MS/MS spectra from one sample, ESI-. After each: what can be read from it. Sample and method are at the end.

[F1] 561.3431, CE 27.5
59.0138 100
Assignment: Likely formula C32H50O8 ([M-H]-, ion C32H49O8-).
Candidates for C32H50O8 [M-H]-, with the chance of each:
  Hemslecin A, CC(=O)OC(C)(C)CCC(=O)C(C)(O)C1C(O)CC2(C)C3CC=C4C(CC(O)C(O)C4(C)C)C3(C)C(=O)CC12C 0.16
  other 0.84
Peak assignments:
  59.0138 C2H3O2-

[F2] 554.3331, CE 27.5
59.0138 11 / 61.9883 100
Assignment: Formula candidates: C29H48NO9- (score 0.83, explains 83%). Low-mass fragments fit 59.0138 C2H3O2-.

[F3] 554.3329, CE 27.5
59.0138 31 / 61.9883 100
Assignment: Formula candidates: C29H48NO9- (score 0.72, explains 77%). Low-mass fragments fit 59.0138 C2H3O2-.

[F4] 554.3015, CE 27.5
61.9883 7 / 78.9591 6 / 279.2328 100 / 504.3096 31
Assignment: Probably LPC 18:2, C26H50NO7P, as [M+Cl]-.
Peak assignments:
  279.2328 C18H31O2-

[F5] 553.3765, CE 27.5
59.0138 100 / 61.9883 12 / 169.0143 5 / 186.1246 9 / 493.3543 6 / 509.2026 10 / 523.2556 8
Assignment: Formula candidates: C32H49N4O4- (score 0.14, explains 77%). Low-mass fragments fit 59.0138 C2H3O2-.

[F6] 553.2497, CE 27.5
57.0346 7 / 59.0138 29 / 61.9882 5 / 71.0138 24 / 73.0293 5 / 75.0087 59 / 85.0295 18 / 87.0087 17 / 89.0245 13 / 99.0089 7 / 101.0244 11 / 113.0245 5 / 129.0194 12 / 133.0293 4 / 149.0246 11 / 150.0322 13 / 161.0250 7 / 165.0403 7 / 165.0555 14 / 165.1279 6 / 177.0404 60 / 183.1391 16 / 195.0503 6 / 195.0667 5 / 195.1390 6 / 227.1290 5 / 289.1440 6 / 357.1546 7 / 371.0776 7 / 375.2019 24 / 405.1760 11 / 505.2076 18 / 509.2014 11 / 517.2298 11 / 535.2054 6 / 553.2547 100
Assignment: Neutral losses: 2 H2O to 517.2298. Low-mass fragments fit 129.0194 C5H5O4-, 113.0245 C5H5O3-, 101.0244 C4H5O3-, 99.0089 C4H3O3-, 89.0245 C3H5O3-, 87.0087 C3H3O3-, 85.0295 C4H5O2-, 75.0087 C2H3O3-, 73.0293 C3H5O2-, 71.0138 C3H3O2-, 59.0138 C2H3O2-, 57.0346 C3H5O-.

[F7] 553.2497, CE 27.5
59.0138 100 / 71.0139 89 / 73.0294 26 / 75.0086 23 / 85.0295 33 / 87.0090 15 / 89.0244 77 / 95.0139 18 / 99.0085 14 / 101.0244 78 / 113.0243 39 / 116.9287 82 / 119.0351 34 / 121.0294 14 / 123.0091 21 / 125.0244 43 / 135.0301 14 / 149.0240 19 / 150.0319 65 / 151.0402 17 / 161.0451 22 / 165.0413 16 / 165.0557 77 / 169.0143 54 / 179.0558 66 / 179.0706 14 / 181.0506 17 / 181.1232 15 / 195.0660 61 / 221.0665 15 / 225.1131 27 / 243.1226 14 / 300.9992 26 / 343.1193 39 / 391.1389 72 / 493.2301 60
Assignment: Best ion formula, uncertain: C24H41O14-.
Peak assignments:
  493.2301 C22H37O12- (C2H4O2 lost)
  225.1131 C12H17O4-
  221.0665 C8H13O7-
  195.0660 C10H11O4-
  181.1232 C11H17O2-
  181.0506 C9H9O4-
  179.0558 C6H11O6-
  169.0143 C7H5O5-
  165.0557 C9H9O3-
  165.0413 C5H9O6-
  161.0451 C6H9O5-
  151.0402 C8H7O3-
  150.0319 C8H6O3-•
  149.0240 C8H5O3-
  135.0301 C4H7O5-
  125.0244 C6H5O3-
  121.0294 C7H5O2-
  119.0351 C4H7O4-
  113.0243 C5H5O3-
  101.0244 C4H5O3-
  99.0085 C4H3O3-
  95.0139 C5H3O2-
  89.0244 C3H5O3-
  87.0090 C3H3O3-
  85.0295 C4H5O2-
  75.0086 C2H3O3-
  73.0294 C3H5O2-
  71.0139 C3H3O2-
  59.0138 C2H3O2-

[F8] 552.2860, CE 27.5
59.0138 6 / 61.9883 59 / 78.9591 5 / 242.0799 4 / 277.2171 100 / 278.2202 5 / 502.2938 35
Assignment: Best ion formula, uncertain: C26H48ClNO7P-.
Peak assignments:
  277.2171 C18H29O2-
  59.0138 C2H3O2-

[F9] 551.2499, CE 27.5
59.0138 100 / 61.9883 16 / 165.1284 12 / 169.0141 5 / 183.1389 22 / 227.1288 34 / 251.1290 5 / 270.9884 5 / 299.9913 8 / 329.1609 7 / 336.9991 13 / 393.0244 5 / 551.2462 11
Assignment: Best ion formula, uncertain: C28H39O11-.
Peak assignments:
  551.2462 C28H39O11- precursor
  329.1609 C16H25O7-
  251.1290 C14H19O4-
  227.1288 C12H19O4-
  183.1389 C11H19O2-
  169.0141 C7H5O5-
  165.1284 C11H17O-
  59.0138 C2H3O2-

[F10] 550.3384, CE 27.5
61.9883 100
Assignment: Best ion formula, uncertain: C30H48NO8-.

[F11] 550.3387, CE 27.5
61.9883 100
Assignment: Formula candidates: C30H48NO8- (score 0.87, explains 85%).

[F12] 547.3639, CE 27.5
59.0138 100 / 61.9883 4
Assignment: Best ion formula, uncertain: C32H51O7-.
Peak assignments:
  59.0138 C2H3O2-

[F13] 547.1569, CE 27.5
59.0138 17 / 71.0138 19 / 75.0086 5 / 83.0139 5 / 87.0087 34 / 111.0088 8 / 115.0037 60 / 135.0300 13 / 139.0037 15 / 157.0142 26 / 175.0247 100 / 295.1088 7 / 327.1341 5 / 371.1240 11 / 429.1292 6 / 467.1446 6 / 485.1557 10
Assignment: Best ion formula, uncertain: C25H27N2O12-.
Peak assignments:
  485.1557 C24H25N2O9- (CH2O3 lost)
  371.1240 C16H21NO9-•
  295.1088 C17H15N2O3-
  175.0247 C6H7O6-
  157.0142 C6H5O5-
  135.0300 C4H7O5-
  115.0037 C4H3O4-
  111.0088 C5H3O3-
  87.0087 C3H3O3-
  83.0139 C4H3O2-
  75.0086 C2H3O3-
  71.0138 C3H3O2-
  59.0138 C2H3O2-

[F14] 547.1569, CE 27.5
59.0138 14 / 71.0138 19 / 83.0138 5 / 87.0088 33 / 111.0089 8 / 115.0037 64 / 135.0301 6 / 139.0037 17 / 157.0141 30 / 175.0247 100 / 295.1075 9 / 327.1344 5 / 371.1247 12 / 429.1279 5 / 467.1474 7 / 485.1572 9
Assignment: Best ion formula, uncertain: C25H27N2O12-.
Peak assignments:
  485.1572 C24H25N2O9- (CH2O3 lost)
  467.1474 C24H23N2O8- (CH4O4 lost)
  371.1247 C19H19N2O6-
  175.0247 C6H7O6-
  157.0141 C6H5O5-
  135.0301 C4H7O5-
  115.0037 C4H3O4-
  111.0089 C5H3O3-
  87.0088 C3H3O3-
  83.0138 C4H3O2-
  71.0138 C3H3O2-
  59.0138 C2H3O2-

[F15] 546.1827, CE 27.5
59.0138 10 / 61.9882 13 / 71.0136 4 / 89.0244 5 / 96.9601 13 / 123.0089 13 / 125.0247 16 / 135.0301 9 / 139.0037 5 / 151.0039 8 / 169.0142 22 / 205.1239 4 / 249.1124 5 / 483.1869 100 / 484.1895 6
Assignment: Best ion formula, uncertain: C23H32NO14-.

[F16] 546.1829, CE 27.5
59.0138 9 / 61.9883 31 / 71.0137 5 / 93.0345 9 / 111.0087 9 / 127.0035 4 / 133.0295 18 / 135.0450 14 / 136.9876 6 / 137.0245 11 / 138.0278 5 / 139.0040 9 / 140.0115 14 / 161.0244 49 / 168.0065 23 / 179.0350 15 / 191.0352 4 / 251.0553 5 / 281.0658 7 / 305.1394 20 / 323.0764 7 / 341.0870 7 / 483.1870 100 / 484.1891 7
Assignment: Low-mass fragments fit 111.0087 C5H3O3-, 93.0345 C6H5O-, 59.0138 C2H3O2-.

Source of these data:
Organism listed for the study: Rosa multiflora
Mass spectrometer: Q Exactive
Project: Reference metabolome of Rosa multiflora, several tissues, redundant spectra removed
